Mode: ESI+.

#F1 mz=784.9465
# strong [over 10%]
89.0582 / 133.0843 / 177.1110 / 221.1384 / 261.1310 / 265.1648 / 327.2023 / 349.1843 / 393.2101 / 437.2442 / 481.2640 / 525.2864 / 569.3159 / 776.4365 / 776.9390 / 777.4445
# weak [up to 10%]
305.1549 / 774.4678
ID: Low-mass fragments fit 89.0582 C4H9O2+. Possible markers: 89.0582 (polyethylene glycol unit). No formula scored well. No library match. It comes off at 4.1 min.

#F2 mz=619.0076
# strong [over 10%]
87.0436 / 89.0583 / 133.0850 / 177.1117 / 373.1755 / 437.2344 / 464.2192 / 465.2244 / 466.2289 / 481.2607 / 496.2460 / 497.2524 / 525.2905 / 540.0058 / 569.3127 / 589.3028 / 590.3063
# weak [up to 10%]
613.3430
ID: Low-mass fragments fit 89.0583 C4H9O2+, 87.0436 C4H7O2+. No formula scored well. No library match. It comes off at 4.2 min.

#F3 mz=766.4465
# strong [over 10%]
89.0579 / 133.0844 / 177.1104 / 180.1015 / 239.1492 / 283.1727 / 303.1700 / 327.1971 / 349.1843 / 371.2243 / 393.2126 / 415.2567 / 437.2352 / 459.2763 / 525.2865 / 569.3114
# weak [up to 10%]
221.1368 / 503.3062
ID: Low-mass fragments fit 89.0579 C4H9O2+. Possible markers: 89.0579 (polyethylene glycol unit). No formula scored well. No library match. It comes off at 4.2 min.

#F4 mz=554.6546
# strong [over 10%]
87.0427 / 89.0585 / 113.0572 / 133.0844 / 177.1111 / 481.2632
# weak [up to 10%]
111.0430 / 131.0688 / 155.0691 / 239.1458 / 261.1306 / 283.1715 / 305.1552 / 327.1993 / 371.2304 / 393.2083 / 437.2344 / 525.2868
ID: Low-mass fragments fit 89.0585 C4H9O2+, 87.0427 C4H7O2+. Possible markers: 89.0585 (polyethylene glycol unit). No formula scored well. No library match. It comes off at 4.2 min.

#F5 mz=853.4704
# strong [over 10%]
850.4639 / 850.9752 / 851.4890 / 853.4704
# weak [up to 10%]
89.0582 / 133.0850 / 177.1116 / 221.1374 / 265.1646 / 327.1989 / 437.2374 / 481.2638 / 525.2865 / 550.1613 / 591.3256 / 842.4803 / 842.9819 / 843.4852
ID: Low-mass fragments fit 89.0582 C4H9O2+. Possible markers: 89.0582 (polyethylene glycol unit). No formula scored well. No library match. It comes off at 4.2 min.

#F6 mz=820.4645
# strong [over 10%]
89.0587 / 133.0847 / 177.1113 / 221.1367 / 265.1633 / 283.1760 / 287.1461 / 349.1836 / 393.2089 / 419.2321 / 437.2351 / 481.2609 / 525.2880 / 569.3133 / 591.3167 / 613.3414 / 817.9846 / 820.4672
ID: Ion formula probably C40H70NO16+. Confidence 0.52. It comes off at 4.2 min.
Annotated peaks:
  89.0587 C4H9O2+
  133.0847 C6H13O3+
  177.1113 C8H17O4+
  221.1367 C10H21O5+
  265.1633 C12H25O6+
  283.1760 C15H25NO4+•
  287.1461 C14H23O6+
  349.1836 C16H29O8+
  393.2089 C18H33O9+
  419.2321 C31H31O+
  437.2351 C20H37O10+
  481.2609 C22H41O11+
  569.3133 C26H49O13+
  591.3167 C25H51O15+
  820.4672 C40H70NO16+ (precursor)

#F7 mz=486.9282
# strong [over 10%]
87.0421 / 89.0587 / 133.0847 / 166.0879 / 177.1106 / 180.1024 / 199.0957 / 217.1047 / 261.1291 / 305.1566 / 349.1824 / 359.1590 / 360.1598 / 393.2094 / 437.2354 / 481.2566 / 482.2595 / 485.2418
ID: Low-mass fragments fit 89.0587 C4H9O2+, 87.0421 C4H7O2+. Possible markers: 89.0587 (polyethylene glycol unit). No formula scored well. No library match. It comes off at 4.0 min.

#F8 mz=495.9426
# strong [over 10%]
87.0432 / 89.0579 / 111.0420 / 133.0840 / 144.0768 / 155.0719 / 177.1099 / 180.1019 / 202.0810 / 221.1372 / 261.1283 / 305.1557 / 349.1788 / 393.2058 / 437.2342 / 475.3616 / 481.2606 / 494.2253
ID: Low-mass fragments fit 89.0579 C4H9O2+, 87.0432 C4H7O2+. Possible markers: 89.0579 (polyethylene glycol unit). No formula scored well. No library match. It comes off at 4.0 min.

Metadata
Sample origin: Homo sapiens
MS platform: maXis
Preparation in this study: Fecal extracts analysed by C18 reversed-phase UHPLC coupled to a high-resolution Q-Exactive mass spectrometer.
Material: feces
Clinical group: ulcerative colitis
Project: IBD Severity Part 2 Human Samples
